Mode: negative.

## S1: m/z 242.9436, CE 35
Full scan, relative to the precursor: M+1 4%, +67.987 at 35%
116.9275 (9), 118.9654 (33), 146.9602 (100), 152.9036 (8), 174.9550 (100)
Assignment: Reads as inorganic or metal-containing ion. A better scan would help confirm this. (p = 0.78). tR 5.9 min.

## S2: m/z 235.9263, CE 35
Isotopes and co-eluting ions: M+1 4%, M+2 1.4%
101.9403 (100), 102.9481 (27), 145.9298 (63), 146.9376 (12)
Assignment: Reads as inorganic or metal-containing ion. (p = 0.80). tR 5.9 min.

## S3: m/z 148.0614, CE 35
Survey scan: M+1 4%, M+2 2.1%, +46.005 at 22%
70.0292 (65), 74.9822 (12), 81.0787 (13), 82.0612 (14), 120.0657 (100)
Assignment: Tentative composition C5H10NO4-. (p = 0.63). tR 5.9 min.
Chance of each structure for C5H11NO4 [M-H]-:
- N-[1,3-dihydroxy-2-(hydroxymethyl)propan-2-yl]formamide, O=CNC(CO)(CO)CO 0.12
- none of these 0.88
Fragment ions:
- 70.0292 C3H4NO- (C2H6O3 lost)
- 120.0657 C4H10NO3- (CO lost)

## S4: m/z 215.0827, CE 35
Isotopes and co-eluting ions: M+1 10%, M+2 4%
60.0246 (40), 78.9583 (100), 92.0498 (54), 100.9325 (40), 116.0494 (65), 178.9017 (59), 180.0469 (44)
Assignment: The ion is C12H11N2O2-. A better scan would help confirm this. Much of the strong signal is not assigned to this ion. tR 5.9 min.

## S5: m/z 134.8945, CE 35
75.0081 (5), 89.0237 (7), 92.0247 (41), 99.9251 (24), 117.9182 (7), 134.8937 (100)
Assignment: Reads as inorganic or metal-containing ion. A better scan would help confirm this. (p = 0.78) The spectrum may be mixed. tR 5.9 min.

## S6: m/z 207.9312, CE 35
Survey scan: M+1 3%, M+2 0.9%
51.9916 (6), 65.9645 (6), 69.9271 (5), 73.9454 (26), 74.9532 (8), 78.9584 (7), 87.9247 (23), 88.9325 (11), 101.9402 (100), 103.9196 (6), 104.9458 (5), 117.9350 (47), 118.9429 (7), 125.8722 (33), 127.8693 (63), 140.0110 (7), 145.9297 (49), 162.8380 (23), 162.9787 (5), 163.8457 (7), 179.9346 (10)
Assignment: Reads as inorganic or metal-containing ion. (p = 0.80). tR 5.9 min.

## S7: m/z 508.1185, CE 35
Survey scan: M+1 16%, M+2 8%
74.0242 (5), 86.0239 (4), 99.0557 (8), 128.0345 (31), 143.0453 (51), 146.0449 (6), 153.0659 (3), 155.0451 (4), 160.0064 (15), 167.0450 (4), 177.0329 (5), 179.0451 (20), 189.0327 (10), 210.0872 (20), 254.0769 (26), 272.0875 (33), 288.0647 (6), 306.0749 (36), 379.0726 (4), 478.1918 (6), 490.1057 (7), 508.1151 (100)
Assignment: Unassigned. tR 5.9 min.

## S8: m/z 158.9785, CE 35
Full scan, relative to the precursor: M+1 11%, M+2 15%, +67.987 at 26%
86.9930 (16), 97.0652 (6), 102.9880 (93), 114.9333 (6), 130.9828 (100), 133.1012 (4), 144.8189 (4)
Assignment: Probably not a sample metabolite as such: magnesium adduct ion, MgC3H3O6-. (p = 0.86). tR 5.9 min.

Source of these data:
Species: Homo sapiens
Acquired on: Thermo Fusion Tribrid Orbitrap
Material: colon biopsy
Clinical group: non-IBD control
Treatment: none (non-IBD control)
Sample: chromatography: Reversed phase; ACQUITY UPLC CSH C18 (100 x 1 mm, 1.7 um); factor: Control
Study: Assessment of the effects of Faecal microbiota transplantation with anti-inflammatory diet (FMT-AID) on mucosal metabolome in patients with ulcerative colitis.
